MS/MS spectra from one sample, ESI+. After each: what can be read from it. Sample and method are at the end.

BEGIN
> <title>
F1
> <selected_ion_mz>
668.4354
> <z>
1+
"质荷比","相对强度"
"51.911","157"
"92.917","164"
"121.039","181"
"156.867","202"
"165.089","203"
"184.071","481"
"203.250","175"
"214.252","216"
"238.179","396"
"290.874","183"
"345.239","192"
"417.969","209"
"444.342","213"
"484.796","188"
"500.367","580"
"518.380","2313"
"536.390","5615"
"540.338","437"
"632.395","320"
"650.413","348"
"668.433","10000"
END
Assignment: Best ion formula, uncertain: C36H62NO10+. This scan alone may not settle the call. Confidence 0.88. It comes off at 7.8 min.
Annotated peaks: 238.179: C14H24NO2+; 518.380: C31H52NO5+; 536.390: C31H54NO6+; 668.433: C36H62NO10+ (precursor)

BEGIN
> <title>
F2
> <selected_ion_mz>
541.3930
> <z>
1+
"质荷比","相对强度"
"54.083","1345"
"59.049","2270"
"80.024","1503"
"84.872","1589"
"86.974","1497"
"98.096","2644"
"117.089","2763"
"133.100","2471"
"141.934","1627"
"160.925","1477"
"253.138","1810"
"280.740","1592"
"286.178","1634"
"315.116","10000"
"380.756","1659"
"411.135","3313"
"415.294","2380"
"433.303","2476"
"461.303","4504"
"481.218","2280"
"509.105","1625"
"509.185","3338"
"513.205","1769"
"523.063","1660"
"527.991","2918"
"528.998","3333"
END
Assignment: Composition C27H57O10+; not identified further. This scan alone may not settle the call. It comes off at 7.8 min.

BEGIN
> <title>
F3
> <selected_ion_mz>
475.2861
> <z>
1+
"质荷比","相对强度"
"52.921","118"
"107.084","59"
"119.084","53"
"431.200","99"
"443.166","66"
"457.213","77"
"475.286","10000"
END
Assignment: Best ion formula, uncertain: C22H44NaO9+. This ion alone may not settle the call. It comes off at 7.8 min.

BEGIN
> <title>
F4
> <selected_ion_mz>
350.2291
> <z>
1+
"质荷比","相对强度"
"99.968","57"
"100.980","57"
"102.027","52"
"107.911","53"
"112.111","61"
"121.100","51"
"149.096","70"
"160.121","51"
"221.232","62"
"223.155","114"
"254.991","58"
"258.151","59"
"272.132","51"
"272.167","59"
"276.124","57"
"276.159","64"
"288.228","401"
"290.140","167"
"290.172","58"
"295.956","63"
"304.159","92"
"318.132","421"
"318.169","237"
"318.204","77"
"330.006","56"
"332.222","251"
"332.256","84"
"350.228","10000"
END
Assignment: Composition C18H33NNaO4+; not identified further. This scan alone may not settle the call. It comes off at 7.9 min.

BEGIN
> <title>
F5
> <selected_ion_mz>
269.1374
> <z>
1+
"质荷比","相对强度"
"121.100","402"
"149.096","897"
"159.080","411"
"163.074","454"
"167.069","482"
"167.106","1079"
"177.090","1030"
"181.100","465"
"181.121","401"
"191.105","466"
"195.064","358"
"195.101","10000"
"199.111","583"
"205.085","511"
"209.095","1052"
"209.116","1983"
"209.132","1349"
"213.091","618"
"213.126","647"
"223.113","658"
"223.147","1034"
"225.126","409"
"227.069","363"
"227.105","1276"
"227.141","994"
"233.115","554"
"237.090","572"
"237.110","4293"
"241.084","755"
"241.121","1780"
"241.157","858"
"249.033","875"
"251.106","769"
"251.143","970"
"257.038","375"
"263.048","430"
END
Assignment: Composition C14H21O5+; not identified further. This scan alone may not settle the call. Confidence 0.91. It comes off at 7.9 min.
Candidates for C14H20O5 [M+H]+, with the chance of each: CCCc1oc(CCC(=O)OC)c(C(=O)OC)c1C, p=11%; COC(=O)CCc1oc(CCC(=O)OC)c(C)c1C, p=8%; COC(=O)CC=CCC1C(=O)CCC1CC(=O)OC, p=8%; methyl 5-[5-(3-methoxy-3-oxopropyl)furan-2-yl]pentanoate, COC(=O)CCCCc1ccc(CCC(=O)OC)o1, p=5%; none of these, p=68%
Annotated peaks: 121.100: C9H13+; 149.096: C10H13O+; 159.080: C11H11O+; 163.074: C10H11O2+; 167.069: C9H11O3+; 167.106: C10H15O2+; 177.090: C11H13O2+ (C3H8O3 lost); 181.121: C11H17O2+ (C3H4O3 lost); 191.105: C12H15O2+ (C2H6O3 lost); 195.101: C11H15O3+ (C3H6O2 lost); 205.085: C12H13O3+ (C2H8O2 lost); 209.116: C12H17O3+ (C2H4O2 lost); 233.115: C14H17O3+ (2 H2O lost); 237.110: C13H17O4+ (CH4O lost)

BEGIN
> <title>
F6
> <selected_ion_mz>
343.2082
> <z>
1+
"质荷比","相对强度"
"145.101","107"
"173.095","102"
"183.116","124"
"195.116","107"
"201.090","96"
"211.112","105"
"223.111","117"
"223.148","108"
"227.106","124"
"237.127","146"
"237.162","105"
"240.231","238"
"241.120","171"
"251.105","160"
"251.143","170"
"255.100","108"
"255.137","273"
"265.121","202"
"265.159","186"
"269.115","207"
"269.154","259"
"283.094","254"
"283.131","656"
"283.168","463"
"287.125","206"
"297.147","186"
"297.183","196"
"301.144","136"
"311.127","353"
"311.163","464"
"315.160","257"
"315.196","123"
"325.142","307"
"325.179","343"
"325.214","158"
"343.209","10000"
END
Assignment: Reads as calcium adduct ion (CaC16H35N2OS+). Confidence 0.68. It comes off at 7.9 min.

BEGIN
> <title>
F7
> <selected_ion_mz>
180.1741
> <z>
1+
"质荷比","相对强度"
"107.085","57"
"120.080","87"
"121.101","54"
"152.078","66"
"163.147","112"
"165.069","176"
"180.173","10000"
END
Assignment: Composition C12H22N+; not identified further. It comes off at 8.0 min.

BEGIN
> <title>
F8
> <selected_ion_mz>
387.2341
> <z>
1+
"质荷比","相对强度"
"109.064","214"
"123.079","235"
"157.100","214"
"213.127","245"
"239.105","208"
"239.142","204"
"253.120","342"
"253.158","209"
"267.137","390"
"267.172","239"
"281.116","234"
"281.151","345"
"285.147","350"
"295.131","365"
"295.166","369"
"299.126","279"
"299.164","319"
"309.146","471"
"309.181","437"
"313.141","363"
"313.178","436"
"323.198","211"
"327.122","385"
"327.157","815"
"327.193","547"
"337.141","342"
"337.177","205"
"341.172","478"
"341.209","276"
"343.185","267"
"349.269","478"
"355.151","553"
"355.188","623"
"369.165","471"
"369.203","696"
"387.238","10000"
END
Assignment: Small ions: 157.100 C12H13+, 123.079 C8H11O+, 109.064 C7H9O+. It comes off at 8.0 min.

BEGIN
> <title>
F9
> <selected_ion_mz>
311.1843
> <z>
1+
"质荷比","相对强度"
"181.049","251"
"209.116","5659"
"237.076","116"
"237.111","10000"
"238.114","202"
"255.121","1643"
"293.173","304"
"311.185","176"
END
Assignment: Likely formula C17H26O5 ([M+H]+, ion C17H27O5+). Confidence 0.83. It comes off at 8.1 min.
Annotated peaks: 209.116: C12H17O3+; 237.111: C13H17O4+ (C4H10O lost); 255.121: C13H19O5+ (C4H8 lost); 311.185: C17H27O5+ (precursor)

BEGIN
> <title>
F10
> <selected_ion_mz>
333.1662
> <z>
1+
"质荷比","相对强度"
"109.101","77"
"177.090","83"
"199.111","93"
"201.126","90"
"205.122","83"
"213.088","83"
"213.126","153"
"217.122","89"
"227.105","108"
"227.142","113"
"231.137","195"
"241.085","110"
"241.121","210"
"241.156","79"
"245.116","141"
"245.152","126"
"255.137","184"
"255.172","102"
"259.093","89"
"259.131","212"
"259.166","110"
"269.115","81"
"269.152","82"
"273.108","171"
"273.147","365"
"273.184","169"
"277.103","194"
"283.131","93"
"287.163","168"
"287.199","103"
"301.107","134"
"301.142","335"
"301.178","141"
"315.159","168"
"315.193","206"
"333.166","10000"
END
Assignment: Best ion formula, uncertain: C17H26NaO5+. This scan alone may not settle the call. Confidence 0.80. It comes off at 8.1 min.
Annotated peaks: 109.101: C8H13+; 177.090: C11H13O2+; 199.111: C14H15O+; 201.126: C14H17O+; 213.126: C15H17O+; 217.122: C14H17O2+; 227.105: C15H15O2+; 227.142: C16H19O+; 231.137: C15H19O2+; 241.121: C16H17O2+ (CH9NaO3 lost); 241.156: C17H21O+ (H5NaO4 lost); 245.116: C15H17O3+ (C2H9NaO2 lost); 245.152: C16H21O2+ (CH5NaO3 lost); 255.137: C17H19O2+ (H7NaO3 lost); 259.093: C13H16NaO4+ (C4H10O lost); 259.131: C16H19O3+ (CH7NaO2 lost); 273.108: C14H18NaO4+ (C3H8O lost); 273.147: C17H21O3+ (H5NaO2 lost); 277.103: C13H18NaO5+ (C4H8 lost); 333.166: C17H26NaO5+ (precursor)

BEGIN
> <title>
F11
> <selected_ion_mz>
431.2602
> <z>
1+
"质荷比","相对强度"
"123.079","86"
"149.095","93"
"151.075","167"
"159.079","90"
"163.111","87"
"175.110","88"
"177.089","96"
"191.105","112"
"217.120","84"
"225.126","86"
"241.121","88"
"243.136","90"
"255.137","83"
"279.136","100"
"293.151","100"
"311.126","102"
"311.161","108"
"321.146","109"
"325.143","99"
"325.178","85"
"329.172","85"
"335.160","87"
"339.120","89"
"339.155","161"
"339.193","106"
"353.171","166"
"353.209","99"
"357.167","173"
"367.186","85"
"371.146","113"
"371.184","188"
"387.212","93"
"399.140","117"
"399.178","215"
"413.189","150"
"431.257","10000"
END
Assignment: Best ion formula, uncertain: C20H40NaO8+. This ion alone may not settle the call. It comes off at 8.1 min.

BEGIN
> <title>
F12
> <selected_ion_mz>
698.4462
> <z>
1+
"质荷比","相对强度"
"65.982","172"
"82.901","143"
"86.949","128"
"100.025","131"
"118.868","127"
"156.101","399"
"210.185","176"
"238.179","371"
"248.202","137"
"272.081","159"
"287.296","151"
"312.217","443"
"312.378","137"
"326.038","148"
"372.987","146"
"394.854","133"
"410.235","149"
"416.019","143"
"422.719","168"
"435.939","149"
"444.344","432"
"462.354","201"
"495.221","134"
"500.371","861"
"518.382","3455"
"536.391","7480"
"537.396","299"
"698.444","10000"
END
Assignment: Mass differences fit C6H10O5 to 536.391, C6H12O6 to 518.382. Small ions: 156.101 C8H14NO2+. It comes off at 8.1 min.

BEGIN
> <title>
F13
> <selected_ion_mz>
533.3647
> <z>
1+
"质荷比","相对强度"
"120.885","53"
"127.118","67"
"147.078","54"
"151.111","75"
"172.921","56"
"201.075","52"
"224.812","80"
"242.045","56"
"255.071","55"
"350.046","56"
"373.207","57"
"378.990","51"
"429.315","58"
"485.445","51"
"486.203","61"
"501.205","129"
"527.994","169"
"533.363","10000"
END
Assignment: Composition C26H54NaO9+; not identified further. This ion alone may not settle the call. It comes off at 8.1 min.

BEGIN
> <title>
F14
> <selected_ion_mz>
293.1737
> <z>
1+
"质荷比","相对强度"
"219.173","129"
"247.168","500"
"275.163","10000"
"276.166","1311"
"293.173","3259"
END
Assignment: Likely formula C17H24O4 ([M+H]+, ion C17H25O4+). Confidence 0.86. It comes off at 8.2 min.
Annotated peaks: 247.168: C16H23O2+ (CH2O2 lost); 275.163: C17H23O3+ (H2O lost); 293.173: C17H25O4+ (precursor)

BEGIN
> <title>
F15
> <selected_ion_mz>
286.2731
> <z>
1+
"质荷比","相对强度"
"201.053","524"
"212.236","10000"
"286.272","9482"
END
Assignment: Likely formula C17H35NO2 ([M+H]+, ion C17H36NO2+). Confidence 0.81. It comes off at 8.2 min.
Annotated peaks: 212.236: C14H30N+ (C3H6O2 lost); 286.272: C17H36NO2+ (precursor)

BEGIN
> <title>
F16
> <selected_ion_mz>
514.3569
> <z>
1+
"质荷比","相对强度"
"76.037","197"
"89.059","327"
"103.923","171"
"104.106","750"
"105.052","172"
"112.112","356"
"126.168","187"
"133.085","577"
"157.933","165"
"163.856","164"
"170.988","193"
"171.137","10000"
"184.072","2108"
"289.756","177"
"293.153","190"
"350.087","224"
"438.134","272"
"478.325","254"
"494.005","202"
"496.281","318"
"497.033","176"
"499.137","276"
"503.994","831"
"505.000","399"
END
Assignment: [M+NH4]+ of C24H48O10; best candidate, uncertain: CCCCCCCC(=O)OCCOCCOCCOCCOCCOCCOCCOCCO. Class: Fatty Acyls. Confidence 0.62. It comes off at 8.3 min.
Candidates for C24H48O10 [M+NH4]+, with the chance of each: CCCCCCCC(=O)OCCOCCOCCOCCOCCOCCOCCOCCO, p=62%; none of these, p=38%
Annotated peaks: 133.085: C6H13O3+; 171.137: C10H19O2+; 184.072: C9H12O4+•

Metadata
Source given for the study: environmental samples
MS platform: LTQ Orbitrap Elite
Material: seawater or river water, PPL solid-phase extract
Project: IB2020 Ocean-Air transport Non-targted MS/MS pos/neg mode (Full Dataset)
